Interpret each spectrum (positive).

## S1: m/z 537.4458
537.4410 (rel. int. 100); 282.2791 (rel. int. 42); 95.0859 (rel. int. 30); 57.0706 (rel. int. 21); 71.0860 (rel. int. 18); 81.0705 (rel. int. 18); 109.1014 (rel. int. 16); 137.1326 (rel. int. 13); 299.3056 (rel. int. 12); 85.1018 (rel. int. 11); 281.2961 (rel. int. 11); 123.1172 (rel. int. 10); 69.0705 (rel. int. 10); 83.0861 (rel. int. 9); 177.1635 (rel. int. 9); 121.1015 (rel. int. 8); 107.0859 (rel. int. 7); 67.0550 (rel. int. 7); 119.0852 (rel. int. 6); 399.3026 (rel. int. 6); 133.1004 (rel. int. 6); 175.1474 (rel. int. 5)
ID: By mass alone: 137.1326 C10H17+, 123.1172 C9H15+, 121.1015 C9H13+, 109.1014 C8H13+, 107.0859 C8H11+, 95.0859 C7H11+, 85.1018 C6H13+, 83.0861 C6H11+, 81.0705 C6H9+, 71.0860 C5H11+, 69.0705 C5H9+, 67.0550 C5H7+, 57.0706 C4H9+. Observed at 17.0 min.

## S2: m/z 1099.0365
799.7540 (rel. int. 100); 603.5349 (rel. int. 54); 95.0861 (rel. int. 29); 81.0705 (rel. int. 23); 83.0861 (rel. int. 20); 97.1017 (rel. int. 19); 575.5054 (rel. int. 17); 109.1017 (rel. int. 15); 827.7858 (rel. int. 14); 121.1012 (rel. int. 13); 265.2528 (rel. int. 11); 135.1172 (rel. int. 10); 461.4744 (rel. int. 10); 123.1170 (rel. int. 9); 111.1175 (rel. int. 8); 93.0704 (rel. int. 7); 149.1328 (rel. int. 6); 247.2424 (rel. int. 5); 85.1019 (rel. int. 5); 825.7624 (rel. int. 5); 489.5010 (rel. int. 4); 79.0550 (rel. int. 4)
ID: Tentative composition C71H136NO6+. Observed at 17.1 min.
Peak formulas, by exact mass: 79.0550 C6H7+; 81.0705 C6H9+; 83.0861 C6H11+; 85.1019 C6H13+; 93.0704 C7H9+; 95.0861 C7H11+; 97.1017 C7H13+; 109.1017 C8H13+; 111.1175 C8H15+; 121.1012 C9H13+; 123.1170 C9H15+; 135.1172 C10H15+; 149.1328 C11H17+; 247.2424 C18H31+; 265.2528 C18H33O+; 461.4744 C32H61O+; 799.7540 C53H99O4+; 827.7858 C55H103O4+

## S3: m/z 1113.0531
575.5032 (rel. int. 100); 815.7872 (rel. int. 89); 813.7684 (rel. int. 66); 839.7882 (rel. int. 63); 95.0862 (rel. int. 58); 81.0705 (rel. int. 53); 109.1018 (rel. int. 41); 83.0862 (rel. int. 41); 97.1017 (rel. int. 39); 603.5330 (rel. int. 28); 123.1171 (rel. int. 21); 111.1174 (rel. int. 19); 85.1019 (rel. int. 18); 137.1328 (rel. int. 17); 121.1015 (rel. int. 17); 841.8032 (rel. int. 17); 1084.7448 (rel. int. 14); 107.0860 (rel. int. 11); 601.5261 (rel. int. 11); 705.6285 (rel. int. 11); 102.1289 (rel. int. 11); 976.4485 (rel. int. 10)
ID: The ion is C72H138NO6+. Confidence 0.96. Observed at 17.4 min.
Peak formulas, by exact mass: 81.0705 C6H9+; 83.0862 C6H11+; 85.1019 C6H13+; 95.0862 C7H11+; 97.1017 C7H13+; 107.0860 C8H11+; 109.1018 C8H13+; 111.1174 C8H15+; 121.1015 C9H13+; 123.1171 C9H15+; 137.1328 C10H17+; 705.6285 C44H83NO5+•; 815.7872 C54H103O4+; 839.7882 C56H103O4+; 841.8032 C56H105O4+

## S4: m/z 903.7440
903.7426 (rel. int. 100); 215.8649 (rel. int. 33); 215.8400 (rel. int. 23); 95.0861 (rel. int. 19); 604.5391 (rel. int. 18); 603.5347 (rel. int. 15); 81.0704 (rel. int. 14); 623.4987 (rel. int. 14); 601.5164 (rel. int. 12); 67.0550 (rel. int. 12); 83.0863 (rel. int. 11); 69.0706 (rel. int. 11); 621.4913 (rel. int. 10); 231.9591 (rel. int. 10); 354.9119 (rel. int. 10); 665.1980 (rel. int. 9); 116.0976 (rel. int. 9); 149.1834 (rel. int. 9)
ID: Tentative composition C57H100NaO6+. A better scan would help confirm this. Observed at 18.1 min.

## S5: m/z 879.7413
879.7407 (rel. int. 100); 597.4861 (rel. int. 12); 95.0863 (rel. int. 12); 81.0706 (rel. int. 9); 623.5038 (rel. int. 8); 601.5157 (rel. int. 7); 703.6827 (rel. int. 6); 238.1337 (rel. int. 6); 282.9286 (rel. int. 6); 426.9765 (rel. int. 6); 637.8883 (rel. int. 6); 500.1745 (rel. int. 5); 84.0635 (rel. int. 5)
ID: Ion C55H100NaO6+, likely [M+Na]+ of C55H100O6; structure open. A better scan would help confirm this. Confidence 0.90. Observed at 18.7 min.
Peak formulas, by exact mass: 81.0706 C6H9+; 95.0863 C7H11+; 238.1337 C15H19NaO+•; 597.4861 C37H66NaO4+; 623.5038 C39H68NaO4+; 879.7407 C55H100NaO6+ precursor

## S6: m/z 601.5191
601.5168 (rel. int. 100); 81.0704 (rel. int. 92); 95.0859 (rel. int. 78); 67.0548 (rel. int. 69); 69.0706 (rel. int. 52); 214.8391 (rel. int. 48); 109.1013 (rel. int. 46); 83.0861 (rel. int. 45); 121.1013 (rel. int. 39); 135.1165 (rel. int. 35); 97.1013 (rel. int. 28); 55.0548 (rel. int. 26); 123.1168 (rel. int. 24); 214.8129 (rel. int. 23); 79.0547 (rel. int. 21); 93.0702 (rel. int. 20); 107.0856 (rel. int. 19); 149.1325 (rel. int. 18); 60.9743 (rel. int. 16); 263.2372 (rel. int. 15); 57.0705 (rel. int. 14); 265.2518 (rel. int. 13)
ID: Candidate ion formulas, none certain: C39H69O4+ (81% of fragment height). If right, neutral C39H68O4, [M+H]+. Assuming C39H69O4+: fragments: 263.2372 C18H31O+, 149.1325 C11H17+, 135.1165 C10H15+, 123.1168 C9H15+, 121.1013 C9H13+, 109.1013 C8H13+, 107.0856 C8H11+, 97.1013 C7H13+, 95.0859 C7H11+, 93.0702 C7H9+, 83.0861 C6H11+, 81.0704 C6H9+, 79.0547 C6H7+, 69.0706 C5H9+, 67.0548 C5H7+, 57.0705 C4H9+, 55.0548 C4H7+. Observed at 18.7 min.

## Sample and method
Organism or sample type: Mus musculus
Mass spectrometer: Thermo Q Exactive HF-X Orbitrap
Preparation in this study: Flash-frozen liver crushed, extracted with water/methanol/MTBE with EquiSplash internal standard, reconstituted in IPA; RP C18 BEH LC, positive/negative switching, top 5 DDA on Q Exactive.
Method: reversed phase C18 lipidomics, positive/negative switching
Material: liver
Extract: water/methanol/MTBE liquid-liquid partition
Genotype: wild type
Strain: C57BL/6J
Project: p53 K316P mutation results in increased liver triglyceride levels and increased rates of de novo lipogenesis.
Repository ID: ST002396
